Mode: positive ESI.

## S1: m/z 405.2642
mid (5-25%): [135.0833 145.1016 [C11H13+] 153.0523 159.1146 161.1350 173.1326 [C13H17+] 197.1335 [C15H17+] 199.1488 [C15H19+] 209.1272 227.1427 [C16H19O+ (loss of C8H18O4)] 285.1789 305.2233 315.2071 335.2312 341.1831 352.2426 370.2482 389.2728 390.2694 403.1599 403.2553]
high (25-100%): [333.2208 [C24H29O+ (loss of H8O4)] 351.2310 [C24H31O2+ (loss of 3 H2O)] 353.2480 369.2422 [C24H33O3+ (loss of 2 H2O)] 371.2588 387.2528 [C24H35O4+ (loss of H2O)] 405.2644 [C24H37O5+ precursor]]
Which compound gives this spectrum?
Ion C24H37O5+, likely [M+H]+ of C24H36O5; structure open. Class: Steroids and steroid derivatives. Retention time: 4.0 min.
Ranked candidates for C24H36O5 [M+H]+: 12alpha-hydroxy-3,7-diketocholanic acid, CC(CCC(=O)O)C1CCC2C3C(=O)CC4CC(=O)CCC4(C)C3CC(O)C12C, p=0.05 | 6,7-diketolithocholic acid, CC(CCC(=O)O)C1CCC2C3C(=O)C(=O)C4CC(O)CCC4(C)C3CCC12C, p=0.04 | 2beta,3beta-Dihydroxy-6-oxo-5alpha-chol-7-en-24-oic acid, CC(CCC(=O)O)C1CCC2C3=CC(=O)C4CC(O)C(O)CC4(C)C3CCC21C, p=0.04 | 3alpha-Hydroxy-1,7-dioxo-5beta-cholan-24-oic Acid, CC(CCC(=O)O)C1CCC2C3C(=O)CC4CC(O)CC(=O)C4(C)C3CCC12C, p=0.04 | 3alpha,12alpha-Dihydroxy-6-oxo-5beta-chol-7-en-24-oic Acid, CC(CCC(=O)O)C1CCC2C3=CC(=O)C4CC(O)CCC4(C)C3CC(O)C21C, p=0.04 | none of these, p=0.79

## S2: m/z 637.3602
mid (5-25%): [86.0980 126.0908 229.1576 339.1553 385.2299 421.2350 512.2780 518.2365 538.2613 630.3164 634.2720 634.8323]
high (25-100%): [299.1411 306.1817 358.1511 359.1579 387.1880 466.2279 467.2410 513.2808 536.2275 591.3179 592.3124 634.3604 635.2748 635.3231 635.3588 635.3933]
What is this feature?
Losses from the precursor: C2H6O to 591.3179. Retention time: 4.0 min.

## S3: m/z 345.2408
mid (5-25%): [81.0715 107.0828 121.1015 [C9H13+] 125.0956 [C8H13O+] 135.1162 [C10H15+] 145.1021 [C11H13+] 146.1123 147.1154 149.1332 [C11H17+ (loss of C11H16O3)] 157.0990 159.1155 [C12H15+ (loss of C10H18O3)] 161.1281 173.1317 [C13H17+ (loss of C9H16O3)] 187.1490 [C14H19+ (loss of C8H14O3)] 203.1298 211.1386 253.1645 253.1950 [C19H25+ (loss of C3H8O3)] 271.2042 [C19H27O+ (loss of C3H6O2)] 273.1904 281.2270 [C21H29+ (loss of CH2O2 + H2O)] 291.1935 [C18H27O3+ (loss of C4H6)] 299.2374 [C21H31O+ (loss of CH2O2)] 307.2198 328.2345]
high (25-100%): [309.2057 327.2338 [C22H31O2+ (loss of H2O)] 345.2418 [C22H33O3+ precursor]]
Which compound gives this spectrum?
Tentative composition C22H33O3+. Retention time: 4.1 min.

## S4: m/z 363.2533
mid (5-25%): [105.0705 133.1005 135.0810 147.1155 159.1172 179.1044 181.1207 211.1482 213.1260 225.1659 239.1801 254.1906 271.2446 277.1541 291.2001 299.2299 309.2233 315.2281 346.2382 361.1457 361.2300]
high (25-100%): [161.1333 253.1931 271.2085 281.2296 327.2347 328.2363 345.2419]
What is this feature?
Ion C22H35O4+, likely [M+H]+ of C22H34O4; structure open. Retention time: 4.1 min.

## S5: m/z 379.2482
mid (5-25%): [86.0976 115.0534 [C9H7+] 133.0978 147.1163 [C11H15+] 169.1004 [C13H13+] 195.1171 [C15H15+ (loss of C7H20O5)] 197.1397 209.1321 217.1238 [C14H17O2+ (loss of C8H18O3)] 225.1630 237.1599 247.2013 252.1880 253.1898 258.1543 269.1892 [C19H25O+ (loss of C3H10O4)] 279.2120 [C21H27+ (loss of CH8O5)] 297.2236 [C21H29O+ (loss of CH6O4)] 299.2396 323.2552 [C20H35O3+ (loss of C2O2)] 326.2137 343.2246 [C22H31O3+ (loss of 2 H2O)] 377.2823]
high (25-100%): [243.1404 251.1788 [C19H23+ (loss of C3H12O5)] 325.2145 [C22H29O2+ (loss of 3 H2O)] 341.2503 363.3015]
What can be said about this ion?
Tentative composition C22H35O5+. Class: Steroids and steroid derivatives. Retention time: 4.1 min.

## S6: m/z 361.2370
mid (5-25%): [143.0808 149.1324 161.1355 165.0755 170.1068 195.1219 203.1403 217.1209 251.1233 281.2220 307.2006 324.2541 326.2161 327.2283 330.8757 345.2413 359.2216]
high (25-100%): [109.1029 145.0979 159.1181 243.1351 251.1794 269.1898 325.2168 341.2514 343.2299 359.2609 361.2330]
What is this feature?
Ion C22H33O4+, likely [M+H]+ of C22H32O4; structure open. Retention time: 4.1 min.

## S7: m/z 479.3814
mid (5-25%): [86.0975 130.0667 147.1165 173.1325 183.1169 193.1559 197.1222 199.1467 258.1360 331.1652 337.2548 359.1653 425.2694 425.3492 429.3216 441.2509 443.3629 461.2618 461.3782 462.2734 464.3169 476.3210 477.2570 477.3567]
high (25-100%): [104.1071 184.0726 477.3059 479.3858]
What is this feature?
Losses from the precursor: 2 H2O to 443.3629, 3 H2O to 425.3492. Small ions: 173.1325 C13H17+, 147.1165 C11H15+, 104.1071 C5H14NO+, 86.0975 C5H12N+. Possible markers: 104.1071 (choline). Retention time: 4.1 min.

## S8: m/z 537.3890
low (0-5%): [86.0955 [C5H12N+] 129.1045 130.0862 [C6H12NO2+] 133.1001 [C10H13+] 157.0999 [C12H13+] 185.1365 189.1664 214.7902 231.1352 [C10H19N2O4+] 319.2439 337.2526 437.3034 534.4760 535.4619]
mid (5-25%): [84.0835 147.1136 [C6H15N2O2+] 199.1508 209.1323 [C16H17+] 255.1720 [C13H23N2O3+] 484.3647 501.3661 [C30H49N2O4+ (loss of 2 H2O)] 519.3832 [C30H51N2O5+ (loss of H2O)] 534.3168 535.2988 535.3347 535.4153]
high (25-100%): [483.3640 [C28H51O6+ (loss of C2H2N2)] 537.3916 [C30H53N2O6+ precursor]]
What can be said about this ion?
[M+H]+ of C30H52N2O6; a weak lead is Lys-CA, CC(CCC(=O)NC(CCCCN)C(=O)O)C1CCC2C3C(O)CC4CC(O)CCC4(C)C3CC(O)C12C or something close to it. Class: Steroids and steroid derivatives. Retention time: 4.2 min.
Ranked candidates for C30H52N2O6 [M+H]+: Lys-CA, CC(CCC(=O)NC(CCCCN)C(=O)O)C1CCC2C3C(O)CC4CC(O)CCC4(C)C3CC(O)C12C, p=0.20 | CC(CCC(=O)C(N)(CCCCN)C(=O)O)C1CCC2C3C(O)CC4CC(O)CCC4(C)C3CC(O)C12C, p=0.05 | none of these, p=0.75

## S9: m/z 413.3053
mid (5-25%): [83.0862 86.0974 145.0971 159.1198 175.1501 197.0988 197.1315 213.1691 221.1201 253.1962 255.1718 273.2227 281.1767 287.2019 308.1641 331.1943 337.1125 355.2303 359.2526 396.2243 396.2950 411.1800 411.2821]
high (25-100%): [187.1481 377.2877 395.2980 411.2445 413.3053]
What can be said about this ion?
Small ions: 86.0974 C5H12N+, 83.0862 C6H11+. Possible markers: 86.0974 (leucine or isoleucine immonium). Retention time: 4.2 min.

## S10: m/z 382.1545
low (0-5%): [87.0631 134.0480 139.0718 200.1158 205.1911 223.0634 231.0300 252.1057 [C13H18NO2S+ (loss of C3H6N4O2)] 274.1968 283.0636 283.1620 311.2025 314.1004 319.6880 338.1495 364.2123 364.2948 371.7384 380.1462 380.1808 380.2460 380.2841]
mid (5-25%): [183.0470 [C9H11O2S+ (loss of C7H13N5O2)] 251.1126]
high (25-100%): [182.0500 [C6H8N5S+] 194.0511 250.1122 [C11H16N5S+ from *n1cnc2c(NCC=C(C)C)nc(SC)nc21] 382.1548 [C16H24N5O4S+ precursor]]
What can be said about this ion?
[M+H]+ of C16H23N5O4S, probably CSc1nc(NCC=C(C)C)c2ncn(C3OC(CO)C(O)C3O)c2n1. Retention time: 4.2 min.
Ranked candidates for C16H23N5O4S [M+H]+: CSc1nc(NCC=C(C)C)c2ncn(C3OC(CO)C(O)C3O)c2n1, p=0.75 | none of these, p=0.25

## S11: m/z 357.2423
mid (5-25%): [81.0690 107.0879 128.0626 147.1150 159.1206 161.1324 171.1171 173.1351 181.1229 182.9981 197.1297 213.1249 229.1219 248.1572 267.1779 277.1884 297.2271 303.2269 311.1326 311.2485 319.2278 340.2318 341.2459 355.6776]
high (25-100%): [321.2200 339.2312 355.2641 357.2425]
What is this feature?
Composition C23H33O3+; not identified further. Retention time: 4.3 min.

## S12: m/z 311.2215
low (0-5%): [95.0861 [C7H11+] 123.1152 133.0669 135.1160 137.1301 147.1133 165.1033 171.1192 173.1231 213.1648 239.1788 247.2000 266.2130 276.2086 282.7088 309.0947]
mid (5-25%): [81.0713 84.0859 107.0835 121.1038 131.0841 133.1031 145.1010 [C11H13+ (loss of C7H18O4)] 265.2139 [C17H29O2+ (loss of CH2O2)] 294.2150 311.2237 [C18H31O4+ precursor]]
high (25-100%): [275.1985 [C18H27O2+ (loss of 2 H2O)] 293.2110 [C18H29O3+ (loss of H2O)]]
What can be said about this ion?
Ion C18H31O4+, likely [M+H]+ of C18H30O4; structure open. Retention time: 4.3 min.

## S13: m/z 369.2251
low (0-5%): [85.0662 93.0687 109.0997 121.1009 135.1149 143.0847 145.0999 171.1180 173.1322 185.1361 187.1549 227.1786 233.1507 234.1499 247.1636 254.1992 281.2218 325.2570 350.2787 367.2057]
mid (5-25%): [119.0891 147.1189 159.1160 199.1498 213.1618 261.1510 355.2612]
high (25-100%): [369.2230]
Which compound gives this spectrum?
Composition C18H34NaO6+; not identified further. This ion alone may not settle the call. Retention time: 4.3 min.

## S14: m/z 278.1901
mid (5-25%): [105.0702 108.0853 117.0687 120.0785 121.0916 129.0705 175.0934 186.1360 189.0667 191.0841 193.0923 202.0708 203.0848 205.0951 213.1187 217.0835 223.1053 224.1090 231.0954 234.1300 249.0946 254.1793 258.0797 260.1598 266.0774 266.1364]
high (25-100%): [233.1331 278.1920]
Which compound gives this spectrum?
Composition C20H24N+; not identified further. Retention time: 4.4 min.

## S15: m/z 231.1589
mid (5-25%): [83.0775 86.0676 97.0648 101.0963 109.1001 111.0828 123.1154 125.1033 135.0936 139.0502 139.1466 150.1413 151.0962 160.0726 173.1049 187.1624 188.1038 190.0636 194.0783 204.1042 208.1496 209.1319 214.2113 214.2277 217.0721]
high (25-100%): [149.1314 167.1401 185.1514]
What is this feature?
Ion C12H23O4+, likely [M+H]+ of C12H22O4; structure open. Retention time: 4.5 min.

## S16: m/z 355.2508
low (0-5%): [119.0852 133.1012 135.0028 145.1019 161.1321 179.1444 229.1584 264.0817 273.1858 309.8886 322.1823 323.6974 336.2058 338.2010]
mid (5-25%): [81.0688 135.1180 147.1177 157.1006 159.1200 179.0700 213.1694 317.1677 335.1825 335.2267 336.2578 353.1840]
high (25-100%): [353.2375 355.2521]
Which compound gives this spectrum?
Small ions: 161.1321 C12H17+, 147.1177 C11H15+, 145.1019 C11H13+, 135.1180 C10H15+, 133.1012 C10H13+, 119.0852 C9H11+. Retention time: 4.5 min.

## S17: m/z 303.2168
low (0-5%): [93.0691 [C7H9+] 107.0820 132.0921 139.0981 143.0834 203.1430 [C14H19O+ (loss of C2H12O4)] 206.1220 271.2474]
mid (5-25%): [91.0559 97.0999 [C7H13+] 121.1009 [C9H13+ (loss of C7H18O5)] 124.0798 131.0845 [C10H11+ (loss of C6H20O5)] 133.1001 [C10H13+ (loss of C6H18O5)] 135.1162 [C10H15+ (loss of C6H16O5)] 147.1170 [C11H15+ (loss of C5H16O5)] 149.1012 167.0754 180.1068 214.1104 231.1762 250.1612 250.1878 268.1942 285.2033 286.2059]
high (25-100%): [249.1855 [C16H25O2+ (loss of 3 H2O)] 267.1945 [C16H27O3+ (loss of 2 H2O)]]
Annotation?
Ion C16H31O5+, likely [M+H]+ of C16H30O5; structure open. Retention time: 4.5 min.
Ranked candidates for C16H30O5 [M+H]+: 3-hydroxyhexadecanedioic acid, O=C(O)CCCCCCCCCCCCC(O)CC(=O)O, p=0.09 | 5-hydroxyhexadecanedioic acid, O=C(O)CCCCCCCCCCC(O)CCCC(=O)O, p=0.04 | none of these, p=0.87

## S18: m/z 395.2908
low (0-5%): [81.0699 87.0919 [C4H11N2+] 88.0758 [C4H10NO+] 123.1172 129.0694 131.0859 147.0810 151.0753 157.0997 163.0767 [C10H11O2+] 175.0742 [C11H11O2+] 175.1112 [C12H15O+] 185.0934 245.1950 247.2038 273.1835 327.2306 331.2434 345.2408 357.2442 360.2673 377.2116 378.2830 393.2852]
mid (5-25%): [330.2458 359.2696 [C22H35N2O2+ (loss of 2 H2O)]]
high (25-100%): [377.2811 [C22H37N2O3+ (loss of H2O)] 395.2908 [C22H39N2O4+ precursor]]
What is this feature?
Composition C22H39N2O4+; not identified further. This scan alone may not settle the call. Retention time: 4.6 min.

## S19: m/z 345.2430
low (0-5%): [107.0879 117.0696 145.1035 147.1148 159.1178 161.0959 185.1330 199.1485 213.1669 217.1243 231.1384 245.1527 251.1837 312.1843 313.1662 327.1736]
mid (5-25%): [143.0851 [C11H11+] 171.1165 [C13H15+ (loss of C9H18O3)] 211.0778 239.1794 [C18H23+ (loss of C4H10O3)] 253.0859 254.2001 309.2196 [C22H29O+ (loss of 2 H2O)] 328.2325 329.2380]
high (25-100%): [253.1951 [C19H25+ (loss of C3H8O3)] 327.2321 [C22H31O2+ (loss of H2O)] 345.2429 [C22H33O3+ precursor]]
Best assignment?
Ion C22H33O3+, likely [M+H-2H2O]+ of C22H36O5; structure open. Class: Steroids and steroid derivatives. Retention time: 4.6 min.
Ranked candidates for C22H36O5 [M+H-2H2O]+: Bisnorcholic acid, CC(C(=O)O)C1CCC2C3C(O)CC4CC(O)CCC4(C)C3CC(O)C12C, p=0.08 | Dinoravicholic acid, CC(C(=O)O)C1C(O)CC2C3C(O)CC4CC(O)CCC4(C)C3CCC21C, p=0.07 | none of these, p=0.85

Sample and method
Organism: Mus musculus
MS platform: maXis
Study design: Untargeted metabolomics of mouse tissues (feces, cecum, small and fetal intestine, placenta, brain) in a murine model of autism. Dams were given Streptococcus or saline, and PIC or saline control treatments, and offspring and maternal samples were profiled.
Sample: treatment: control with PIC; material: cecum
Project: CalTech murine model autism study
Repository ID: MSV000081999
